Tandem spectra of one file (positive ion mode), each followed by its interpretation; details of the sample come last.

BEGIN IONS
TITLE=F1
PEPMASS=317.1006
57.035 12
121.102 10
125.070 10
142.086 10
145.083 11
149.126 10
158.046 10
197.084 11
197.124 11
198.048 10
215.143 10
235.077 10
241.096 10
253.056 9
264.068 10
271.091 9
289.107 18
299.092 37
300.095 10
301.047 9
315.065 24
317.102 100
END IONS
Losses from the precursor: CH2O2 to 271.091. Low-mass fragments fit 149.126 C6H17N2O2+, 121.102 C9H13+, 57.035 C3H5O+. RT 192 s.

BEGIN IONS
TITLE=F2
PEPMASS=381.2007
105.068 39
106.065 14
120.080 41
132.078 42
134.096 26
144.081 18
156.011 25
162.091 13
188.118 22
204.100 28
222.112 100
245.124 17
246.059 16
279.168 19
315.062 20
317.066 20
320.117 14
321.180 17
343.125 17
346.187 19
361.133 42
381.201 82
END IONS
Losses from the precursor: C2H4O2 to 321.180. RT 269 s.

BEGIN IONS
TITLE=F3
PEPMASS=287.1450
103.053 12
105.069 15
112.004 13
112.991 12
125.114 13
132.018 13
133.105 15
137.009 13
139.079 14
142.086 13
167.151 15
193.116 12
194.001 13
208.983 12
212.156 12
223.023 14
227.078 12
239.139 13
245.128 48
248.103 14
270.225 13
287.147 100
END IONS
Losses from the precursor: CH4S to 239.139. Low-mass fragments fit 112.004 C4H2NO3+. RT 257 s.

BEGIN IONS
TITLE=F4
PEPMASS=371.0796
155.077 11
159.018 35
174.993 12
177.021 100 C9H6ClN2+
178.026 20
180.061 15
195.031 81 C9H8ClN2O+
196.033 21
205.019 12
213.040 11 C9H10ClN2O2+
214.050 14 C12H8NO3+
223.031 13
241.036 30 C10H10ClN2O3+
288.133 11
289.138 13
303.044 11
304.158 44
305.162 29
325.076 20 C18H14ClN2O2+ loss of CH2O2
353.071 20 C19H14ClN2O3+ loss of H2O
354.066 18
371.080 35 C19H16ClN2O4+ (precursor)
END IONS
Best ion formula, uncertain: C19H16ClN2O4+. This scan alone may not settle the call. RT 233 s.

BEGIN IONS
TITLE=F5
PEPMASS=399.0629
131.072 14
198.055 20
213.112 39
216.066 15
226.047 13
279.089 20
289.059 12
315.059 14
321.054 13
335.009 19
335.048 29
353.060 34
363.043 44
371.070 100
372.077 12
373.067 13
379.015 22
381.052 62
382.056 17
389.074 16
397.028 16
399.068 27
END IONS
Losses from the precursor: H2O to 381.052, CH2O2 + H2O to 335.048. Ranked ion formulas (unconfirmed): C17H16N2NaO6S+, score 0.26. RT 218 s.

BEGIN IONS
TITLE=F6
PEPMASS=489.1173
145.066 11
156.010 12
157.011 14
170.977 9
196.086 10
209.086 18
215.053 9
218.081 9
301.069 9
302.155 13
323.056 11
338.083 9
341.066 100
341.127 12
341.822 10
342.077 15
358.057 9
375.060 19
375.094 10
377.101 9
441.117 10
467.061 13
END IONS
Ranked ion formulas (unconfirmed): C14H27N4O11P2+, score 0.09. RT 227 s.

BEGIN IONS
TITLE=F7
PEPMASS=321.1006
55.002 6
99.990 8
108.045 11 C6H6NO+
108.069 6
117.089 6
123.075 14 C3H11N2O3+
124.088 17
125.093 6
131.074 7
134.059 28 C8H8NO+ (*c1ccc(NC(C)=O)cc1)
138.056 6 C7H8NO2+
150.053 7
153.087 7
156.009 9
169.014 8
198.022 12 C8H8NO3S+ (*S(=O)(=O)c1ccc(NC(C)=O)cc1)
204.043 19 C6H10N3O3S+
236.084 7
247.030 6 C10H7N4O2S+ loss of C4H10O
278.087 6
301.074 7
321.101 100 C14H17N4O3S+ (precursor)
END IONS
[M+H]+ of C14H16N4O3S, probably N4-Acetylsulfamethazine, CC(=O)Nc1ccc(S(=O)(=O)Nc2nc(C)cc(C)n2)cc1. Class: Benzene and substituted derivatives. RT 252 s.
Candidates for C14H16N4O3S [M+H]+, with the chance of each: 0.80 N4-Acetylsulfamethazine, CC(=O)Nc1ccc(S(=O)(=O)Nc2nc(C)cc(C)n2)cc1 | 0.20 none of these

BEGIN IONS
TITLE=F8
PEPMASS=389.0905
159.012 12
162.986 14
169.983 13
175.893 16
177.025 100
187.008 16
192.997 21
195.034 69 C9H8ClN2O+
196.032 13
205.016 13 C10H6ClN2O+
222.989 14 C9H4ClN2O3+
224.007 14
241.039 21
260.052 13 C13H10NO5+
269.037 13 C16H10ClO2+
280.098 12 C17H14NO3+
321.022 14
331.148 14
353.067 33 C19H14ClN2O3+ loss of 2 H2O
371.042 13
371.079 48 C19H16ClN2O4+ loss of H2O
389.088 60 C19H18ClN2O5+ (precursor)
END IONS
Best ion formula, uncertain: C19H18ClN2O5+. Another ion of the same compound would help confirm this. RT 233 s.

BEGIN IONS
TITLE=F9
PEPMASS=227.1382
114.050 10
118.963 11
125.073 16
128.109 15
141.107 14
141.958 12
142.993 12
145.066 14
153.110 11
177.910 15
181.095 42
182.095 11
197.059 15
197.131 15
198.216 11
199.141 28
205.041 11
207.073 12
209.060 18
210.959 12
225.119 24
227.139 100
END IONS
Losses from the precursor: CO to 199.141, C2H6O to 181.095. RT 193 s.

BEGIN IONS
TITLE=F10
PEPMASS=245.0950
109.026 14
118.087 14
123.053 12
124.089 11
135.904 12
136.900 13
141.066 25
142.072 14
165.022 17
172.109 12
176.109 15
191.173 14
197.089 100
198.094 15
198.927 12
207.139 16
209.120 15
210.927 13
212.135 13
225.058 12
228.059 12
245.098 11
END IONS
Losses from the precursor: CH4S to 197.089. Low-mass fragments fit 118.087 C5H12NO2+. RT 133 s.

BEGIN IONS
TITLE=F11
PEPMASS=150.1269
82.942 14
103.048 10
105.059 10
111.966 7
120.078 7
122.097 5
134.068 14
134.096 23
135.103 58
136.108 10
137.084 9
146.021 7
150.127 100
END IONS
Low-mass fragments fit 122.097 C8H12N+. Ranked ion formulas (unconfirmed): C10H16N+, score 0.37. RT 251 s.

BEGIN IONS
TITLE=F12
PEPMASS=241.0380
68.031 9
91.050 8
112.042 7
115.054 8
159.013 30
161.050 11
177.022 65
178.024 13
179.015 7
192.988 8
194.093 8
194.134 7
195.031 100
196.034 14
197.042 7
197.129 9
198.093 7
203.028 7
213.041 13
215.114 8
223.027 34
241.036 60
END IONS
Losses from the precursor: H2O to 223.027, CO to 213.041, CH2O2 to 195.031, CH2O2 + H2O to 177.022. RT 239 s.

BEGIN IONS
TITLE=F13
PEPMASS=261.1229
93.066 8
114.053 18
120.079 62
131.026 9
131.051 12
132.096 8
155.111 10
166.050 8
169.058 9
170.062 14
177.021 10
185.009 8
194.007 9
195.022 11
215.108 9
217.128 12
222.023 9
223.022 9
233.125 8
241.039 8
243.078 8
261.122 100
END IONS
Best ion formula, uncertain: C14H17N2O3+. This scan alone may not settle the call. RT 227 s.

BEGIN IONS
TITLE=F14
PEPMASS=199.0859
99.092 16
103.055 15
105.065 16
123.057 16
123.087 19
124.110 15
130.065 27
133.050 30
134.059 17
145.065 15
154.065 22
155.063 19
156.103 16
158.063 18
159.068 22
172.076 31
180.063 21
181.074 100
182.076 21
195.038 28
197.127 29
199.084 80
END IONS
Losses from the precursor: H2O to 181.074. Ranked ion formulas (unconfirmed): C12H11N2O+, score 0.77. The first would be C12H10N2O as [M+H]+. If C12H11N2O+: main product ions: 181.074 C12H9N2+, 172.076 C11H10NO+, 154.065 C11H8N+, 145.065 C10H9O+, 134.059 C8H8NO+, 130.065 C9H8N+, 103.055 C8H7+. RT 240 s.

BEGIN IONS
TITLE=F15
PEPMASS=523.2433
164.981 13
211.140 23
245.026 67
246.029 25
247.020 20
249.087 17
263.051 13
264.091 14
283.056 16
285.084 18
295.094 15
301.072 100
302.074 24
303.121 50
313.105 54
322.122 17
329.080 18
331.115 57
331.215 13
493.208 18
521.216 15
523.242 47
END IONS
Ranked ion formulas (unconfirmed): C27H36N2NaO7+, score 0.18; C24H35N4O9+, score 0.16. RT 249 s.

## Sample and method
Source given for the study: mixed oral bacterial isolates
Acquired on: maXis
Material: biofilm extract
Study: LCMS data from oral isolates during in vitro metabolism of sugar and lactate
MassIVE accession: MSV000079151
